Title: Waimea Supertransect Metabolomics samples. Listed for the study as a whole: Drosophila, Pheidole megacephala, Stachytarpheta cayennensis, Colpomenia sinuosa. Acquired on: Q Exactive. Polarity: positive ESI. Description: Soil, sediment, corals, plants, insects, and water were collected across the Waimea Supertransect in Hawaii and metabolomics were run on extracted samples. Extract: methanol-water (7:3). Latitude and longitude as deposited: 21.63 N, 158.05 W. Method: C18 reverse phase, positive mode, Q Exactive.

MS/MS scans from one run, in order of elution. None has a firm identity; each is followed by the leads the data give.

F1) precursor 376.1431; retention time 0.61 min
85.029 79 C4H5O2+
97.029 60 C5H5O2+
99.045 4 C5H7O2+
109.029 7 C6H5O2+
115.039 9 C5H7O3+
125.024 54 C6H5O3+
127.039 26 C6H7O3+
131.888 3
135.062 3
143.034 100 C6H7O4+
145.049 28 C6H9O4+
160.061 4
161.044 8 C6H9O5+
163.061 7 C6H11O5+
255.711 3
287.076 8 C12H15O8+ (H11NO4 lost)
305.086 4
328.968 3
Interpretation: Best ion formula, uncertain: C12H26NO12+. Confidence 0.67.
Ranked candidates for C12H22O12 [M+NH4]+: OCC1OC(O)C(O)C(O)C1OC1OC(O)(CO)C(O)C(O)C1O 18%; OC1C(O)C(O)C(OOC2C(O)C(O)C(O)C(O)C2O)C(O)C1O 7%; other 75%

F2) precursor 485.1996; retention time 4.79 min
131.908 4
195.063 14 C8H12NaO4+
209.079 18 C9H14NaO4+
213.073 14 C8H14NaO5+
241.060 4
281.100 10 C12H18NaO6+
295.115 39
299.111 26 C12H20NaO7+
305.830 4
309.242 8
381.152 25 C17H26NaO8+
385.148 7 C16H26NaO9+
485.199 100 precursor
Interpretation: Likely formula C21H34O11 ([M+Na]+, ion C21H34NaO11+). Likely class: Carboxylic acids and derivatives. Confidence 0.99.
Ranked candidates for C21H34O11 [M+Na]+: COC(=O)CC(C)OC(=O)CC(C)OC(=O)CC(C)OC(=O)CC(C)OC(=O)CC(C)O (in silico) 23%; other 77%

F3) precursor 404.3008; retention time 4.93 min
79.055 12 C6H7+
81.071 33 C6H9+
83.050 4 C5H7O+
83.086 9 C6H11+
91.055 9 C7H7+
93.070 30 C7H9+
95.050 4
95.086 12 C7H11+
97.065 8 C6H9O+
99.081 4 C6H11O+
105.070 27 C8H9+
107.086 17 C8H11+
111.081 5 C7H11O+
117.070 6 C9H9+
121.065 10 C8H9O+
121.101 12 C9H13+
131.086 7 C10H11+
133.101 9 C10H13+
135.117 9 C10H15+
147.117 3
149.133 35 C11H17+
151.111 4
159.117 17 C12H15+
177.128 9 C12H17O+
195.138 15 C12H19O2+
269.175 100
277.216 6 C18H29O2+
351.253 6 C21H35O4+ (2 H2O + NH3 lost)
Interpretation: Likely formula C21H38O6 ([M+NH4]+, ion C21H42NO6+). Confidence 0.89.

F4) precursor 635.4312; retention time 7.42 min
81.071 7 C6H9+
93.070 8 C7H9+
95.086 8 C7H11+
107.086 11 C8H11+
109.101 5 C8H13+
121.102 10 C9H13+
123.117 33 C9H15+
135.081 4
147.080 35 C10H11O+
149.133 26 C11H17+
159.081 10 C11H11O+
167.143 7 C11H19O+
177.163 5
187.147 4
211.112 5 C15H15O+
267.210 9
277.121 4
285.221 100 C20H29O+
307.206 11 C22H27O+
309.150 4
309.185 4
415.262 9
433.273 25
563.388 4
581.400 14 C40H53O3+ (3 H2O lost)
599.410 63 C40H55O4+ (2 H2O lost)
617.414 12
635.437 4 precursor
Interpretation: Best ion formula, uncertain: C40H59O6+. Confidence 0.70.

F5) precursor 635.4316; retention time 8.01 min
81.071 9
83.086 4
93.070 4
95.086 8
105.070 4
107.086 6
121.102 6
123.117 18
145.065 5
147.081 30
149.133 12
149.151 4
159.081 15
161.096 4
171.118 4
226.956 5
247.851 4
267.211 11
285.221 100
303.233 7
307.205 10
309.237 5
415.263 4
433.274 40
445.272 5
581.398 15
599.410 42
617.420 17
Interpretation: Best ion formula, uncertain: C40H59O6+.

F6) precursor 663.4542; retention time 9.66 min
118.933 2
225.740 2
251.051 3
280.104 3
314.875 3
327.079 35 C18H16O4P+
371.871 3
383.140 40
439.204 55 C26H32O4P+
495.266 100
509.832 3
528.637 3
551.329 60 C34H48O4P+
607.393 36 C38H56O4P+ (C4H8 lost)
663.453 5 precursor
Interpretation: [M+H]+ of C42H63O4P, probably Tris(2,4-di-tert-butylphenyl)phosphate, CC(C)(C)c1ccc(OP(=O)(Oc2ccc(C(C)(C)C)cc2C(C)(C)C)Oc2ccc(C(C)(C)C)cc2C(C)(C)C)c(C(C)(C)C)c1. Likely class: Organic phosphoric acids and derivatives. Confidence 0.77.
Ranked candidates for C42H63O4P [M+H]+: Tris(2,4-di-tert-butylphenyl)phosphate, CC(C)(C)c1ccc(OP(=O)(Oc2ccc(C(C)(C)C)cc2C(C)(C)C)Oc2ccc(C(C)(C)C)cc2C(C)(C)C)c(C(C)(C)C)c1 77%; tris(3,5-ditert-butylphenyl) phosphate, CC(C)(C)c1cc(OP(=O)(Oc2cc(C(C)(C)C)cc(C(C)(C)C)c2)Oc2cc(C(C)(C)C)cc(C(C)(C)C)c2)cc(C(C)(C)C)c1 4%; other 19%
